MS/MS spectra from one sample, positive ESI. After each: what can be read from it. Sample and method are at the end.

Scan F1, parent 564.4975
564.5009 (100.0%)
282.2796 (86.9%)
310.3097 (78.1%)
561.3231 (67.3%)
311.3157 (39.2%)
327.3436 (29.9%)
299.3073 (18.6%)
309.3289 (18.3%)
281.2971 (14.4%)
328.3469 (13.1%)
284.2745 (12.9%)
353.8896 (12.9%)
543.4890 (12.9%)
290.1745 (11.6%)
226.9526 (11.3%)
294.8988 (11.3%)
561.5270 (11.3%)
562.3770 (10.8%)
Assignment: Tentative composition C33H67NNaO4+. Another ion of the same compound would help confirm this. Elutes at 544 s.

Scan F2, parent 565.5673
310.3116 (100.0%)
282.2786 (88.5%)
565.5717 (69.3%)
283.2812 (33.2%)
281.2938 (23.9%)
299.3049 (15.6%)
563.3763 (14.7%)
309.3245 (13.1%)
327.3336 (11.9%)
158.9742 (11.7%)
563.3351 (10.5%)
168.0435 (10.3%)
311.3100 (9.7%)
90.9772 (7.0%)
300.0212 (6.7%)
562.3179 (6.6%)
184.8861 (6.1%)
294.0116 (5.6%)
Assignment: Tentative composition C36H73N2O2+. Estimated probability 0.73. Elutes at 530 s.
Structure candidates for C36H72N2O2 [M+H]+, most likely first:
- N-[2-(hexadecanoylamino)ethyl]octadecanamide, CCCCCCCCCCCCCCCCCC(=O)NCCNC(=O)CCCCCCCCCCCCCCC, p=0.32
- N-[4-(hexadecanoylamino)butyl]hexadecanamide, CCCCCCCCCCCCCCCC(=O)NCCCCNC(=O)CCCCCCCCCCCCCCC, p=0.11
- something else, p=0.57
Peak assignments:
- 565.5717 C36H73N2O2+ precursor
- 310.3116 C20H40NO+
- 299.3049 C18H39N2O+
- 282.2786 C18H36NO+

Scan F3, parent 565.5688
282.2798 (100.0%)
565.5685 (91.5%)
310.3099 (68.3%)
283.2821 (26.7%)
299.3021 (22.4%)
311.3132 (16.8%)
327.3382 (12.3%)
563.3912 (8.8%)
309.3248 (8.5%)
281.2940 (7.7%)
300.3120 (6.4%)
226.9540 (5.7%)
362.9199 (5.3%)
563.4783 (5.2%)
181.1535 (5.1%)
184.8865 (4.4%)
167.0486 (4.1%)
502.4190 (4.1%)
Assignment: [M+H]+ of C36H72N2O2; probably N-[2-(hexadecanoylamino)ethyl]octadecanamide, CCCCCCCCCCCCCCCCCC(=O)NCCNC(=O)CCCCCCCCCCCCCCC or a near isomer. Class: Fatty Acyls. A better scan would help confirm this. Estimated probability 0.74. Elutes at 531 s.
Structure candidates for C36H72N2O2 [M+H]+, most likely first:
- N-[2-(hexadecanoylamino)ethyl]octadecanamide, CCCCCCCCCCCCCCCCCC(=O)NCCNC(=O)CCCCCCCCCCCCCCC, p=0.74
- something else, p=0.26
Peak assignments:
- 565.5685 C36H73N2O2+ precursor
- 327.3382 C20H43N2O+
- 310.3099 C20H40NO+
- 282.2798 C18H36NO+
- 281.2940 C18H37N2+

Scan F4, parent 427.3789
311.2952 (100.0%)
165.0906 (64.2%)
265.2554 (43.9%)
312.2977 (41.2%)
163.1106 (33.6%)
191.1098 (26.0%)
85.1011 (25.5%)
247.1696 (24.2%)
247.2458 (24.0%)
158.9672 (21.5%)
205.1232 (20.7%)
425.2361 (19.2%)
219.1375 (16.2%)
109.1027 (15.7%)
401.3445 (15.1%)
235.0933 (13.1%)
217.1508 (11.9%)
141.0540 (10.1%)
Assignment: Tentative composition C26H51O4+. Class: Fatty Acyls. Estimated probability 0.79. Elutes at 546 s.
Peak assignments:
- 311.2952 C20H39O2+ loss of C6H12O2
- 265.2554 C18H33O+ loss of C8H18O3
- 165.0906 C10H13O2+
- 141.0540 C7H9O3+
- 109.1027 C8H13+
- 85.1011 C6H13+

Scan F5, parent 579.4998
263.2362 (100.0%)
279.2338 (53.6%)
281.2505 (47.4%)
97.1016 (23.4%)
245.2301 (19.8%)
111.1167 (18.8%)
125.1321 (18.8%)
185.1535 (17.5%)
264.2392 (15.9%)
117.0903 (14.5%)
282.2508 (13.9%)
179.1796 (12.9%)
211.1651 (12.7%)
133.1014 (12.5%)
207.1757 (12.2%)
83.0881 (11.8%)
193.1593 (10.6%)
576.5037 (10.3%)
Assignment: Ion C36H67O5+, likely [M+H]+ of C36H66O5; structure open. Class: Fatty Acyls. Estimated probability 0.89. Elutes at 530 s.
Structure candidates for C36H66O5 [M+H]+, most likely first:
- CCCCCCC(O)CC=CCCCCCCCC(=O)OC(CC=CCCCCCCCC(=O)O)CCCCCC, p=0.22
- CCCCCC=CCC(CCCCCCCCC(=O)O)OC(CC=CCCCCC)CCCCCCCCC(=O)O, p=0.05
- 10-[(Z)-10-hydroxyoctadec-12-enoyl]oxyoctadec-12-enoic acid, CCCCCC=CCC(O)CCCCCCCCC(=O)OC(CC=CCCCCC)CCCCCCCCC(=O)O, p=0.05
- CCCCCCC(CC=CCCCCCCCC(=O)O)OC(CC=CCCCCCCCC(=O)O)CCCCCC, p=0.04
- something else, p=0.64
Peak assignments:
- 281.2505 C18H33O2+
- 279.2338 C18H31O2+
- 263.2362 C18H31O+
- 207.1757 C14H23O+
- 193.1593 C13H21O+
- 185.1535 C11H21O2+
- 179.1796 C13H23+
- 133.1014 C10H13+
- 125.1321 C9H17+
- 117.0903 C6H13O2+
- 111.1167 C8H15+
- 97.1016 C7H13+

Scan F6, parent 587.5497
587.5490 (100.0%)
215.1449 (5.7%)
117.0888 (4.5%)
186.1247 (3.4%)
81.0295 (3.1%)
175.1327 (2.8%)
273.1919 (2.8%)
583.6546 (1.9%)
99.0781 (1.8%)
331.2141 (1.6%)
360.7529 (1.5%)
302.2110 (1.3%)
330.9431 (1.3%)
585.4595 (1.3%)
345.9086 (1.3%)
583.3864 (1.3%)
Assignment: Tentative composition C36H72N2NaO2+. Another ion of the same compound would help confirm this. Elutes at 531 s.

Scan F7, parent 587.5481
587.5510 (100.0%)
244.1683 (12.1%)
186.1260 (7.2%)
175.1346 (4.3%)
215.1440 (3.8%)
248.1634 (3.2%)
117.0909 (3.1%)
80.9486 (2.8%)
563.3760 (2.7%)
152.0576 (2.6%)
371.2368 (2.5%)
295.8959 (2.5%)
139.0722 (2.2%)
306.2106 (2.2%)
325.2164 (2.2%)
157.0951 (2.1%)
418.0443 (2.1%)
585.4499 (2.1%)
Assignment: Tentative composition C36H72N2NaO2+. Another ion of the same compound would help confirm this. Estimated probability 0.73. Elutes at 530 s.
Peak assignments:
- 587.5510 C36H72N2NaO2+ precursor
- 157.0951 C5H14N2NaO2+
- 139.0722 C6H12NaO2+
- 117.0909 C6H13O2+

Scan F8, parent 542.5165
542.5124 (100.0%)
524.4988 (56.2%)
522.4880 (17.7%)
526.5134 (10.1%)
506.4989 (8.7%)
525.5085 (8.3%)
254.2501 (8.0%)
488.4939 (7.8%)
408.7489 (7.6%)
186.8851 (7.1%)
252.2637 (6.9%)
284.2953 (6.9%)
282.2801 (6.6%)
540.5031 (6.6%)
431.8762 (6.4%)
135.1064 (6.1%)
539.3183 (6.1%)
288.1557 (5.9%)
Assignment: Composition C33H68NO4+; not identified further. A better scan would help confirm this. Elutes at 540 s.

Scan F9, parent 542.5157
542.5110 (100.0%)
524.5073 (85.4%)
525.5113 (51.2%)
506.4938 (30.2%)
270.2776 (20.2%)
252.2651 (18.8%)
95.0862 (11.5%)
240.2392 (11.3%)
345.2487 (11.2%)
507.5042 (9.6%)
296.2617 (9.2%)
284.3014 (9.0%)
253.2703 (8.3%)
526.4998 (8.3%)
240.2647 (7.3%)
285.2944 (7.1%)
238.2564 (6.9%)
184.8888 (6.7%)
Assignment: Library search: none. Candidate ion formulas, none certain: C33H68NO4+ 0.93. Top candidate: [M+H]+ of C33H67NO4. Under C33H68NO4+: main product ions: 524.5073 C33H66NO3+, 506.4938 C33H64NO2+, 296.2617 C18H34NO2+, 95.0862 C7H11+. Mass differences fit H2O to 524.5073, 2 H2O to 506.4938. Elutes at 540 s.

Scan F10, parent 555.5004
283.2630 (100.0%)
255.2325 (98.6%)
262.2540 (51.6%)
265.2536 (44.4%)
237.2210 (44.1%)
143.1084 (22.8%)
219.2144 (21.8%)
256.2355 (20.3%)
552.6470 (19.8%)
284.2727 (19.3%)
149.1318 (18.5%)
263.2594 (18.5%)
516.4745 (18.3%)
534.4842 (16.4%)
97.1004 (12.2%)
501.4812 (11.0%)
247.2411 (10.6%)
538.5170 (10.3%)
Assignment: [M+H]+ of C34H66O5; a weak lead is 11-(11-hydroxyhexadecanoyloxy)octadecanoic acid, CCCCCCCC(CCCCCCCCCC(=O)O)OC(=O)CCCCCCCCCC(O)CCCCC or something close to it. Estimated probability 0.52. Elutes at 538 s.
Peak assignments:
- 283.2630 C18H35O2+
- 265.2536 C18H33O+
- 255.2325 C16H31O2+
- 247.2411 C18H31+
- 237.2210 C16H29O+
- 149.1318 C11H17+
- 143.1084 C8H15O2+
- 97.1004 C7H13+

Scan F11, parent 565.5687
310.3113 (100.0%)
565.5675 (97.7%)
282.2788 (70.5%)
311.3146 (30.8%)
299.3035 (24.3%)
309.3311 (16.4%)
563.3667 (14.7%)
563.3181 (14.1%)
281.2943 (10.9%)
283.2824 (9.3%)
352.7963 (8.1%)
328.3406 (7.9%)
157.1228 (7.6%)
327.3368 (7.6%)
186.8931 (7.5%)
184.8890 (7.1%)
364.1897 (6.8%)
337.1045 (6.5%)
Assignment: Tentative composition C36H73N2O2+. Estimated probability 0.58. Elutes at 529 s.
Structure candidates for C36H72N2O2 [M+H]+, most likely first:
- N-[2-(hexadecanoylamino)ethyl]octadecanamide, CCCCCCCCCCCCCCCCCC(=O)NCCNC(=O)CCCCCCCCCCCCCCC, p=0.22
- N-[4-(hexadecanoylamino)butyl]hexadecanamide, CCCCCCCCCCCCCCCC(=O)NCCCCNC(=O)CCCCCCCCCCCCCCC, p=0.10
- something else, p=0.68
Peak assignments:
- 565.5675 C36H73N2O2+ precursor
- 327.3368 C20H43N2O+
- 310.3113 C20H40NO+
- 282.2788 C18H36NO+
- 281.2943 C18H37N2+
- 157.1228 C9H17O2+

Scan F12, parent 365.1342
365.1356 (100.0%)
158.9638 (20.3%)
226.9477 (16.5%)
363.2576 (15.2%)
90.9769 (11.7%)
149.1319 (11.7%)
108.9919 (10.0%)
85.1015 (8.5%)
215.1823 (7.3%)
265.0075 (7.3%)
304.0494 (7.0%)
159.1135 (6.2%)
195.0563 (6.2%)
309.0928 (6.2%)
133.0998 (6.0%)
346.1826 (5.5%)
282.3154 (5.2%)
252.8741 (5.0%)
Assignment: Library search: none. No formula scored well. Small ions: 85.1015 C6H13+. Elutes at 537 s.

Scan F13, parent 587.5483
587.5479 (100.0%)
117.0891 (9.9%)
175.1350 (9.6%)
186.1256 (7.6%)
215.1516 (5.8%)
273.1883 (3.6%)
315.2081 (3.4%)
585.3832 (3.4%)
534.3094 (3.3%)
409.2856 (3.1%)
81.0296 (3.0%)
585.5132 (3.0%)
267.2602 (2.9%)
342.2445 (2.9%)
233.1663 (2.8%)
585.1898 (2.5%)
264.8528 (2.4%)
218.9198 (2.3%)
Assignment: Tentative composition C36H72N2NaO2+. Another ion of the same compound would help confirm this. Elutes at 529 s.

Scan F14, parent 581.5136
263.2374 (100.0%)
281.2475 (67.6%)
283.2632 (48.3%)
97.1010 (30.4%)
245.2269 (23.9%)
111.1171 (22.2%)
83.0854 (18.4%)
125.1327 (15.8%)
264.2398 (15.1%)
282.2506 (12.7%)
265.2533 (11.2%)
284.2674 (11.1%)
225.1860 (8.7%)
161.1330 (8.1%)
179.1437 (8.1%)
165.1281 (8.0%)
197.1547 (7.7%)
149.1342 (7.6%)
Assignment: [M+H]+ of C36H68O5; a weak lead is 12-[(Z,12R)-12-hydroxyoctadec-9-enoyl]oxyoctadecanoic acid, CCCCCCC(O)CC=CCCCCCCCC(=O)OC(CCCCCC)CCCCCCCCCCC(=O)O or something close to it. Class: Fatty Acyls. Estimated probability 0.52. Elutes at 546 s.
Structure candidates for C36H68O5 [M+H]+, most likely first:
- 12-[(Z,12R)-12-hydroxyoctadec-9-enoyl]oxyoctadecanoic acid, CCCCCCC(O)CC=CCCCCCCCC(=O)OC(CCCCCC)CCCCCCCCCCC(=O)O, p=0.24
- something else, p=0.76
Peak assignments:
- 283.2632 C18H35O2+
- 281.2475 C18H33O2+
- 265.2533 C18H33O+
- 263.2374 C18H31O+
- 245.2269 C18H29+
- 225.1860 C14H25O2+
- 197.1547 C12H21O2+
- 179.1437 C12H19O+
- 165.1281 C11H17O+
- 161.1330 C12H17+
- 149.1342 C11H17+
- 125.1327 C9H17+
- 111.1171 C8H15+
- 97.1010 C7H13+
- 83.0854 C6H11+

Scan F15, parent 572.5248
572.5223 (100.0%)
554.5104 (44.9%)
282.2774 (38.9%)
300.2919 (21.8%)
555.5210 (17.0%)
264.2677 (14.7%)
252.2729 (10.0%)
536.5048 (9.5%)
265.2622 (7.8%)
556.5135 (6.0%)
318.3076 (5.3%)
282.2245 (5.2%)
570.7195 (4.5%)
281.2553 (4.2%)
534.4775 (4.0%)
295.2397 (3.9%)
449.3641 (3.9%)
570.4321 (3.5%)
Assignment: Composition C34H70NO5+; not identified further. A better scan would help confirm this. Elutes at 544 s.

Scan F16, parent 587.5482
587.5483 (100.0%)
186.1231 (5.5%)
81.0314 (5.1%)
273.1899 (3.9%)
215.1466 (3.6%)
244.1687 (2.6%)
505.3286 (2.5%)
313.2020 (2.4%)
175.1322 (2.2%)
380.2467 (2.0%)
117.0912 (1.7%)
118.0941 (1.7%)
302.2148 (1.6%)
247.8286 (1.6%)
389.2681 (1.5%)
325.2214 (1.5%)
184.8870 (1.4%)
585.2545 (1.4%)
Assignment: Composition C36H72N2NaO2+; not identified further. Another ion of the same compound would help confirm this. Elutes at 531 s.

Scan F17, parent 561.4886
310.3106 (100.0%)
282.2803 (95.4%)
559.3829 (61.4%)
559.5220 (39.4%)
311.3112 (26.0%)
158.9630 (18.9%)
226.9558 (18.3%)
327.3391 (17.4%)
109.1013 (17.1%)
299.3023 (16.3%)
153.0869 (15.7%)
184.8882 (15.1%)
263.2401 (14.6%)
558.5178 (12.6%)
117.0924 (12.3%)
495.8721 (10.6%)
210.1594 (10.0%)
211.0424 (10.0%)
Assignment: Tentative composition C36H65O4+. A better scan would help confirm this. Much of the strong signal is not assigned to this ion. Elutes at 530 s.

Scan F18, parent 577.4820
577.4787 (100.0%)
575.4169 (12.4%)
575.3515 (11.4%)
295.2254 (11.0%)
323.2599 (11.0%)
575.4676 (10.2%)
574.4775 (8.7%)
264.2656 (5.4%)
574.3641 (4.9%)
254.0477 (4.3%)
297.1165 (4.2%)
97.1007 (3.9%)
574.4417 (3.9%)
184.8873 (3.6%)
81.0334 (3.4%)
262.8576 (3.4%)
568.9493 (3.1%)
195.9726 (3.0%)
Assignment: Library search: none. No formula scored well. Small ions: 97.1007 C7H13+. Elutes at 537 s.

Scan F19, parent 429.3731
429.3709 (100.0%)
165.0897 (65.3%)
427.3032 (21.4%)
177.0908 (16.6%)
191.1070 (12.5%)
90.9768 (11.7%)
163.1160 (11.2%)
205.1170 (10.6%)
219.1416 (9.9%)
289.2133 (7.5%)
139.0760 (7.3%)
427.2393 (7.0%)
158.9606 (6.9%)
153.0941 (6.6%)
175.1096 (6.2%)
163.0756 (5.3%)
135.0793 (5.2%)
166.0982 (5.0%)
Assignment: Composition C29H49O2+; not identified further. Elutes at 539 s.

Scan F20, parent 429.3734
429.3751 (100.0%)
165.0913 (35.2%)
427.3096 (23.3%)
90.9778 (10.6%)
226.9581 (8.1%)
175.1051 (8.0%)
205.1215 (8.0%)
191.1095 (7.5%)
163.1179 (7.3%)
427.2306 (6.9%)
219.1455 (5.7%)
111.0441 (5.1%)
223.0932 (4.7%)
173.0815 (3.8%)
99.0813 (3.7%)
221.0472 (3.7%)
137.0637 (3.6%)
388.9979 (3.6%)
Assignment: Composition C29H49O2+; not identified further. Elutes at 539 s.

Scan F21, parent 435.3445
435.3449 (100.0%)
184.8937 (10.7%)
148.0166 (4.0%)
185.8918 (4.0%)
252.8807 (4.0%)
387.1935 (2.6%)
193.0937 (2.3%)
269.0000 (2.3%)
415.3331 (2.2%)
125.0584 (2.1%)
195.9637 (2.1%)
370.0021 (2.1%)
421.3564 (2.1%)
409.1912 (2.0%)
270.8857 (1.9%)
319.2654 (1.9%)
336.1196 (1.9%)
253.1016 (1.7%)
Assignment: Tentative composition C25H48NaO4+. Another ion of the same compound would help confirm this. Elutes at 532 s.

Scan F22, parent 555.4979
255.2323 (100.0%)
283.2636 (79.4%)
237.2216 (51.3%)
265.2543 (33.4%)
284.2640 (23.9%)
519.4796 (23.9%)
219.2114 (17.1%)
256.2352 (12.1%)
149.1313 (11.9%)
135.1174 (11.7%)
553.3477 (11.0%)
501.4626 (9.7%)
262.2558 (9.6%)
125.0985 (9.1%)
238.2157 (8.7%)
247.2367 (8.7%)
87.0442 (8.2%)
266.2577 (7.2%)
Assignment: [M+H]+ of C34H66O5; a weak lead is 11-(11-hydroxyhexadecanoyloxy)octadecanoic acid, CCCCCCCC(CCCCCCCCCC(=O)O)OC(=O)CCCCCCCCCC(O)CCCCC or something close to it. Estimated probability 0.52. Elutes at 539 s.
Peak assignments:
- 519.4796 C34H63O3+ loss of 2 H2O
- 283.2636 C18H35O2+
- 265.2543 C18H33O+
- 255.2323 C16H31O2+
- 237.2216 C16H29O+
- 219.2114 C16H27+
- 135.1174 C10H15+
- 87.0442 C4H7O2+

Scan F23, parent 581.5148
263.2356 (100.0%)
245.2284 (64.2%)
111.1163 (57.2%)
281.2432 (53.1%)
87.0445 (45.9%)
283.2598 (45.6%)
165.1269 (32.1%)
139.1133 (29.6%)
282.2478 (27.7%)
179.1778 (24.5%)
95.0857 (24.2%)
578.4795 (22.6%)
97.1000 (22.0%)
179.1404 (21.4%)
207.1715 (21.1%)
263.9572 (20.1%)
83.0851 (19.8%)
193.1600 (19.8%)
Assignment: Ion C36H69O5+, likely [M+H]+ of C36H68O5; structure open. Elutes at 545 s.

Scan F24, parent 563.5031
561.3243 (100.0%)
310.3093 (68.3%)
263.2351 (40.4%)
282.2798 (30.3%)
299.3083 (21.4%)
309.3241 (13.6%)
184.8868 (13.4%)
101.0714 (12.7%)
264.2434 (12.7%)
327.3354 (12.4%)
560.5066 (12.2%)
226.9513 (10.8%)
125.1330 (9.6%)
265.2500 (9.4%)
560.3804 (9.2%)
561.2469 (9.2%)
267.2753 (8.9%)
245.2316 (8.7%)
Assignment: Composition C36H67O4+; not identified further. A better scan would help confirm this. Much of the strong signal is not assigned to this ion. Elutes at 547 s.

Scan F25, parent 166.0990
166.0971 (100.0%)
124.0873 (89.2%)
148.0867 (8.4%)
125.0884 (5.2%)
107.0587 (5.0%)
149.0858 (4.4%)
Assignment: Ion C8H12N3O+, likely [M+H]+ of C8H11N3O; structure open. Estimated probability 0.81. Elutes at 534 s.
Structure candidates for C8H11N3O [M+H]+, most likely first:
- N-(2,4-diaminophenyl)acetamide, CC(=O)Nc1ccc(N)cc1N, p=0.06
- CC(=O)Nc1ccc(C)c(N)n1 (in silico), p=0.05
- CC(=O)Nc1nc(N)ccc1C (in silico), p=0.04
- CC(=O)Nc1cc(C)cc(N)n1 (in silico), p=0.04
- something else, p=0.81
Peak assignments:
- 166.0971 C8H12N3O+ precursor
- 148.0867 C8H10N3+ loss of H2O
- 124.0873 C6H10N3+ loss of C2H2O

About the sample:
Source: Homo sapiens
Acquired on: impact
Time: day 24
Extract: ethanol-water (9:1)
Method: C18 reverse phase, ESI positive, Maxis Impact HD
Clinical group: healthy
Material: feces
Study: Malawi Legume Study
Accession: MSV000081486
